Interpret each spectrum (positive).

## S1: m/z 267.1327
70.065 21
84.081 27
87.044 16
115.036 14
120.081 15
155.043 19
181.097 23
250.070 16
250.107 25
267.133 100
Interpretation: Ion formula probably C13H19N2O4+. A better scan would help confirm this. Confidence 0.71. Elutes at 0.8 min.
Candidates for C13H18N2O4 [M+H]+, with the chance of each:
  2-(4-aminobutanoylamino)-3-(4-hydroxyphenyl)propanoic acid, NCCCC(=O)NC(Cc1ccc(O)cc1)C(=O)O (29%)
  CC(CC(N)=O)NC(Cc1ccc(O)cc1)C(=O)O (7%)
  none of these (64%)
Fragment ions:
  70.065 = C4H8N+
  84.081 = C5H10N+
  87.044 = C4H7O2+
  120.081 = C8H10N+
  181.097 = C9H13N2O2+ (C4H6O2 lost)
  250.107 = C13H16NO4+ (NH3 lost)
  267.133 = C13H19N2O4+ precursor

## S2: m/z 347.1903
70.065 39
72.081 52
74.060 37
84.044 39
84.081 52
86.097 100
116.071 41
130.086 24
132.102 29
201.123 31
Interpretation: Ion C14H27N4O6+, likely [M+H]+ of C14H26N4O6; structure open. Confidence 0.86. Elutes at 0.9 min.
Fragment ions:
  70.065 = C4H8N+
  72.081 = C4H10N+
  74.060 = C3H8NO+
  84.044 = C4H6NO+
  84.081 = C5H10N+
  86.097 = C5H12N+
  116.071 = C5H10NO2+
  130.086 = C6H12NO2+
  132.102 = C6H14NO2+
  201.123 = C9H17N2O3+

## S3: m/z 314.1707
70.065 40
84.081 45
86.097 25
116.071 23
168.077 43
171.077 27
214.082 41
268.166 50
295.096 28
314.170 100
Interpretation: Ion formula probably C14H24N3O5+. This ion alone may not settle the call. Confidence 0.88. Elutes at 1.0 min.
Fragment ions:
  70.065 = C4H8N+
  84.081 = C5H10N+
  86.097 = C5H12N+
  116.071 = C5H10NO2+
  168.077 = C7H10N3O2+
  171.077 = C7H11N2O3+
  214.082 = C8H12N3O4+
  268.166 = C13H22N3O3+ (CH2O2 lost)
  314.170 = C14H24N3O5+ precursor

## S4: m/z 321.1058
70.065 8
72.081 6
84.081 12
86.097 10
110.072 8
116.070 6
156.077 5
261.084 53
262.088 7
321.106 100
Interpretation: Ion formula probably C13H18N2NaO6+. This ion alone may not settle the call. Confidence 0.87. Elutes at 1.0 min.
Fragment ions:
  70.065 = C4H8N+
  72.081 = C4H10N+
  84.081 = C5H10N+
  86.097 = C5H12N+
  116.070 = C5H10NO2+
  261.084 = C11H14N2NaO4+ (C2H4O2 lost)
  321.106 = C13H18N2NaO6+ precursor

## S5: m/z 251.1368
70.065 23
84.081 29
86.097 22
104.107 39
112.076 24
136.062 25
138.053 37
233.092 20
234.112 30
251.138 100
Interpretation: Ion C11H20N2NaO3+, likely [M+Na]+ of C11H20N2O3; structure open. Likely class: Carboxylic acids and derivatives. A better scan would help confirm this. Confidence 0.81. Elutes at 0.8 min.
Fragment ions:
  70.065 = C4H8N+
  84.081 = C5H10N+
  86.097 = C5H12N+
  104.107 = C5H14NO+
  112.076 = C6H10NO+
  138.053 = C5H9NNaO2+
  251.138 = C11H20N2NaO3+ precursor

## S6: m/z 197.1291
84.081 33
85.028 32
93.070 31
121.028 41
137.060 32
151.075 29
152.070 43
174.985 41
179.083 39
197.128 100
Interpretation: Ion formula probably C10H17N2O2+. A better scan would help confirm this. Confidence 0.84. Elutes at 0.9 min.
Fragment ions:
  84.081 = C5H10N+
  85.028 = C4H5O2+
  93.070 = C7H9+
  137.060 = C8H9O2+ (C2H8N2 lost)
  151.075 = C9H11O2+ (CH6N2 lost)
  152.070 = C8H10NO2+ (C2H7N lost)
  197.128 = C10H17N2O2+ precursor

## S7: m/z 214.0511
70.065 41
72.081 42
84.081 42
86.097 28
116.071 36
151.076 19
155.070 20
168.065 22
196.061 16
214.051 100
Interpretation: No annotation. Elutes at 0.8 min.

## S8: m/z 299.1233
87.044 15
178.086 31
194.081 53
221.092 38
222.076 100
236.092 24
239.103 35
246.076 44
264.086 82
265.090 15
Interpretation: The ion is C13H19N2O6+. A better scan would help confirm this. Confidence 0.95. Elutes at 0.9 min.
Fragment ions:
  87.044 = C4H7O2+
  178.086 = C10H12NO2+
  194.081 = C10H12NO3+
  221.092 = C11H13N2O3+ (C2H6O3 lost)
  222.076 = C11H12NO4+ (C2H7NO2 lost)
  236.092 = C12H14NO4+ (CH5NO2 lost)
  239.103 = C11H15N2O4+ (C2H4O2 lost)
  246.076 = C13H12NO4+ (2 H2O + NH3 lost)
  264.086 = C13H14NO5+ (H2O + NH3 lost)

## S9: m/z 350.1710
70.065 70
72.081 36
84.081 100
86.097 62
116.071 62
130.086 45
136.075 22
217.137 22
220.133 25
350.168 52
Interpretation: Formula candidates: C17H24N3O5+ (92% of fragment height). The first would be C17H23N3O5 as [M+H]+. Under C17H24N3O5+: assigned ions: 220.133 C13H18NO2+, 136.075 C8H10NO+, 130.086 C6H12NO2+, 116.071 C5H10NO2+, 86.097 C5H12N+, 84.081 C5H10N+, 72.081 C4H10N+, 70.065 C4H8N+. Elutes at 1.0 min.

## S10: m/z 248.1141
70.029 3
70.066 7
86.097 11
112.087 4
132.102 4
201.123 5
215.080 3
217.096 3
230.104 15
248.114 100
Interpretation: Ion formula probably C10H18NO6+. A better scan would help confirm this. Elutes at 1.0 min.

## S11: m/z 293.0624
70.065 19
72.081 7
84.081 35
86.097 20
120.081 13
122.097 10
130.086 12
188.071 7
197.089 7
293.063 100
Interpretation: By mass alone: 86.097 C5H12N+, 84.081 C5H10N+, 72.081 C4H10N+, 70.065 C4H8N+. Commonly read as 86.097 (leucine or isoleucine immonium), 84.081 (lysine or pipecolate immonium), 70.065 (proline immonium), though other structures fit. Elutes at 0.9 min.

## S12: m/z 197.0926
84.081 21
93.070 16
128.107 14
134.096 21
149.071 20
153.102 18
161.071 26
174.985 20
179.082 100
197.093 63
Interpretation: The ion is C9H13N2O3+. A better scan would help confirm this. Confidence 0.97. Elutes at 1.0 min.
Fragment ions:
  84.081 = C5H10N+
  93.070 = C7H9+
  149.071 = C8H9N2O+ (CH4O2 lost)
  153.102 = C8H13N2O+ (CO2 lost)
  161.071 = C9H9N2O+ (2 H2O lost)
  179.082 = C9H11N2O2+ (H2O lost)
  197.093 = C9H13N2O3+ precursor

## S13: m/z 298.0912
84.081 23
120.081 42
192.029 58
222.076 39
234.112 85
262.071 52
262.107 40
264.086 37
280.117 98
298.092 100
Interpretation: Ion C13H16NO7+, likely [M+H]+ of C13H15NO7; structure open. A better scan would help confirm this. Confidence 0.74. Elutes at 0.8 min.
Fragment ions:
  84.081 = C5H10N+
  120.081 = C8H10N+
  192.029 = C9H6NO4+
  222.076 = C11H12NO4+ (C2H4O3 lost)
  262.071 = C13H12NO5+ (2 H2O lost)
  298.092 = C13H16NO7+ precursor

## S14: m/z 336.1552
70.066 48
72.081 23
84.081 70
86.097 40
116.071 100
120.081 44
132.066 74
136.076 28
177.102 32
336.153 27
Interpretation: Ion C16H22N3O5+, likely [M+H]+ of C16H21N3O5; structure open. Likely class: Carboxylic acids and derivatives. Confidence 0.83. Elutes at 1.0 min.
Candidates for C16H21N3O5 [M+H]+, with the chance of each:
  Gly-Tyr-Pro, NCC(=O)NC(Cc1ccc(O)cc1)C(=O)N1CCCC1C(=O)O (14%)
  none of these (86%)
Fragment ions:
  70.066 = C4H8N+
  72.081 = C4H10N+
  84.081 = C5H10N+
  86.097 = C5H12N+
  116.071 = C5H10NO2+
  120.081 = C8H10N+
  132.066 = C5H10NO3+
  136.076 = C8H10NO+
  177.102 = C10H13N2O+
  336.153 = C16H22N3O5+ precursor

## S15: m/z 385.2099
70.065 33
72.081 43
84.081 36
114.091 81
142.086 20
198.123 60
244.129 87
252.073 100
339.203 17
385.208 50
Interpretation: Losses from the precursor: CH2O2 to 339.203. By mass alone: 114.091 C6H12NO+, 84.081 C5H10N+, 72.081 C4H10N+, 70.065 C4H8N+. Commonly read as 84.081 (lysine or pipecolate immonium), 70.065 (proline immonium), though other structures fit. Elutes at 0.8 min.

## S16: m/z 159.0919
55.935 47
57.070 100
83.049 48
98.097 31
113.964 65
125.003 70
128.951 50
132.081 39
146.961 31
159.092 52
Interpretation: Ion formula probably C10H11N2+. A better scan would help confirm this. Some main peaks are unassigned, so the spectrum may be mixed. Elutes at 1.0 min.

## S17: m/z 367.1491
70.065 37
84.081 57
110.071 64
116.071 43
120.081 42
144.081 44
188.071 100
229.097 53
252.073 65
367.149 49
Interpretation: Ion C17H23N2O7+, likely [M+H]+ of C17H22N2O7; structure open. A better scan would help confirm this. Confidence 0.88. Elutes at 1.0 min.
Candidates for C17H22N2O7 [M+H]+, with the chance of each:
  Tryptophan 2-C-mannoside, NC(Cc1c(C2OC(CO)C(O)C(O)C2O)[nH]c2ccccc12)C(=O)O (17%)
  O=C(O)C1Cc2c([nH]c3ccccc23)C(C(O)C(O)C(O)C(O)CO)N1 (6%)
  1-beta-D-Glucopyranosyl-L-tryptophan, NC(Cc1cn(C2OC(CO)C(O)C(O)C2O)c2ccccc12)C(=O)O (3%)
  none of these (74%)
Fragment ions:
  70.065 = C4H8N+
  84.081 = C5H10N+
  116.071 = C5H10NO2+
  120.081 = C8H10N+
  144.081 = C10H10N+
  188.071 = C11H10NO2+
  229.097 = C13H13N2O2+
  252.073 = C11H12N2O5+•
  367.149 = C17H23N2O7+ precursor

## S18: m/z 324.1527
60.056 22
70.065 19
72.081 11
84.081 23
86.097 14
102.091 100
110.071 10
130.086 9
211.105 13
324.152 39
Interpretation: Ion C13H23N3NaO5+, likely [M+Na]+ of C13H23N3O5; structure open. Likely class: Carboxylic acids and derivatives. This ion alone may not settle the call. Confidence 0.84. Elutes at 0.9 min.
Fragment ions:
  70.065 = C4H8N+
  72.081 = C4H10N+
  84.081 = C5H10N+
  86.097 = C5H12N+
  102.091 = C5H12NO+
  110.071 = C5H8N3+
  130.086 = C6H12NO2+
  211.105 = C8H16N2NaO3+
  324.152 = C13H23N3NaO5+ precursor

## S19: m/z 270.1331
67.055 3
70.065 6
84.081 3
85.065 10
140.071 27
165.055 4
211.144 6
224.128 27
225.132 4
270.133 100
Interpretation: Ion C13H20NO5+, likely [M+H]+ of C13H19NO5; structure open. A better scan would help confirm this. Confidence 0.72. Elutes at 1.0 min.
Fragment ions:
  67.055 = C5H7+
  70.065 = C4H8N+
  84.081 = C5H10N+
  85.065 = C5H9O+
  140.071 = C7H10NO2+
  165.055 = C9H9O3+
  224.128 = C12H18NO3+ (CH2O2 lost)
  270.133 = C13H20NO5+ precursor

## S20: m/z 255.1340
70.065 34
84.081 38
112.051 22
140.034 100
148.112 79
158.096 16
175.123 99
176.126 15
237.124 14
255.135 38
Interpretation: Tentatively pyrraline, NC(CCCCn1c(C=O)ccc1CO)C(=O)O or a related isomer (C12H18N2O4, [M+H]+). Likely class: Carboxylic acids and derivatives. Confidence 0.51. Elutes at 0.8 min.
Candidates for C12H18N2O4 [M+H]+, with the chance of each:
  pyrraline, NC(CCCCn1c(C=O)ccc1CO)C(=O)O (19%)
  none of these (81%)
Fragment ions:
  70.065 = C4H8N+
  84.081 = C5H10N+
  140.034 = C6H6NO3+
  148.112 = C10H14N+
  158.096 = C11H12N+ (CH7NO4 lost)
  175.123 = C11H15N2+ (CH4O4 lost)
  237.124 = C12H17N2O3+ (H2O lost)
  255.135 = C12H19N2O4+ precursor

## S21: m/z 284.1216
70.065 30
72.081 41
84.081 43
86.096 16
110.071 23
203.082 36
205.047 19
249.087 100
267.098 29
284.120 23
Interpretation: By mass alone: 86.096 C5H12N+, 84.081 C5H10N+, 72.081 C4H10N+, 70.065 C4H8N+. Commonly read as 86.096 (leucine or isoleucine immonium), 84.081 (lysine or pipecolate immonium), 70.065 (proline immonium), though other structures fit. Elutes at 0.9 min.

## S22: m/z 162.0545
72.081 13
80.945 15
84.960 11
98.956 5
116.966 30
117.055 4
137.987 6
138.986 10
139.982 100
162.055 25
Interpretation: Ion formula probably C9H8NO2+. May be an in-source fragment. Some main peaks are unassigned, so the spectrum may be mixed. Elutes at 0.8 min.

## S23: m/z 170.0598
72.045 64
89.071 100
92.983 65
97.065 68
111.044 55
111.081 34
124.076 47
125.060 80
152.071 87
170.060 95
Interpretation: Ion formula probably C11H8NO+. This ion alone may not settle the call. Some main peaks are unassigned, so the spectrum may be mixed. Elutes at 1.0 min.

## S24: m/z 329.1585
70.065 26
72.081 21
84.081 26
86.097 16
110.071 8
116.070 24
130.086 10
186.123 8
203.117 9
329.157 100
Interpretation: By mass alone: 116.070 C5H10NO2+, 110.071 C5H8N3+, 86.097 C5H12N+, 84.081 C5H10N+, 72.081 C4H10N+, 70.065 C4H8N+. Commonly read as 110.071 (histidine immonium), 86.097 (leucine or isoleucine immonium), 84.081 (lysine or pipecolate immonium), though other structures fit. Elutes at 0.9 min.

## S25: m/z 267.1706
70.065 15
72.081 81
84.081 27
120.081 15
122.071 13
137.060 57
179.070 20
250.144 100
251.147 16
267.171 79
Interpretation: [M+H]+ of C14H22N2O3; best candidate, uncertain: COc1cc(CCC(=O)NCCCCN)ccc1O. Confidence 0.59. Elutes at 1.0 min.
Candidates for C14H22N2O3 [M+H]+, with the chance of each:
  COc1cc(CCC(=O)NCCCCN)ccc1O (59%)
  COc1ccc(CCC(=O)NCCCCN)cc1O (in silico) (4%)
  none of these (37%)
Fragment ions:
  70.065 = C4H8N+
  72.081 = C4H10N+
  84.081 = C5H10N+
  120.081 = C8H10N+
  137.060 = C8H9O2+
  179.070 = C10H11O3+ (C4H12N2 lost)
  250.144 = C14H20NO3+ (NH3 lost)
  267.171 = C14H23N2O3+ precursor

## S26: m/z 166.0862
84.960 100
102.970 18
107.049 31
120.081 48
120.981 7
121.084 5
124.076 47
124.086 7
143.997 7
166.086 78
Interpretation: Ion C9H12NO2+, likely [M+H]+ of C9H11NO2; structure open. Confidence 0.92. Elutes at 0.9 min.
Candidates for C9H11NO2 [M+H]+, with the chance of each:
  Phenylalanine, NC(Cc1ccccc1)C(=O)O (39%)
  none of these (61%)
Fragment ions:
  107.049 = C7H7O+ (C2H5NO lost)
  120.081 = C8H10N+ (CH2O2 lost)
  124.076 = C7H10NO+ (C2H2O lost)
  166.086 = C9H12NO2+ precursor

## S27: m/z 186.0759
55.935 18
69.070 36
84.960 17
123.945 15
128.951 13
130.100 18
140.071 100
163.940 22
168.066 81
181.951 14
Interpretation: Ion C8H12NO4+, likely [M+H]+ of C8H11NO4; structure open. Confidence 0.86. Elutes at 0.8 min.
Fragment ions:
  69.070 = C5H9+
  140.071 = C7H10NO2+ (CH2O2 lost)
  168.066 = C8H10NO3+ (H2O lost)

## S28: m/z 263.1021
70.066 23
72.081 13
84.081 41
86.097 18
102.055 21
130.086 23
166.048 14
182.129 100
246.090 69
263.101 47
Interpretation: Ion formula probably C13H15N2O4+. This ion alone may not settle the call. Elutes at 1.0 min.

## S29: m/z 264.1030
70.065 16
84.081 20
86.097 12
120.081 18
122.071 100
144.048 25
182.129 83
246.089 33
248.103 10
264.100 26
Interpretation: By mass alone: 86.097 C5H12N+, 84.081 C5H10N+, 70.065 C4H8N+. Commonly read as 84.081 (lysine or pipecolate immonium), 70.065 (proline immonium), though other structures fit. Elutes at 0.9 min.

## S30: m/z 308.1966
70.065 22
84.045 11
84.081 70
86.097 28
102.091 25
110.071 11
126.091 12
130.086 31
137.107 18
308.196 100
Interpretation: Ion formula probably C16H26N3O3+. A better scan would help confirm this. Confidence 0.77. Elutes at 0.8 min.
Fragment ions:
  70.065 = C4H8N+
  84.045 = C4H6NO+
  84.081 = C5H10N+
  86.097 = C5H12N+
  102.091 = C5H12NO+
  110.071 = C5H8N3+
  126.091 = C7H12NO+
  130.086 = C6H12NO2+
  137.107 = C8H13N2+
  308.196 = C16H26N3O3+ precursor

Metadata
Organism: Mus musculus
Mass spectrometer: Q Exactive
Preparation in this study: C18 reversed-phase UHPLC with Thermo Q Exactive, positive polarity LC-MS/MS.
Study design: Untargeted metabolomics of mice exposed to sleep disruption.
Treatment: sleep disruption (group not specified)
Strain: C57BL/6N
Method: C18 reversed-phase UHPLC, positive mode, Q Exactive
Study: ONR MouseStudy
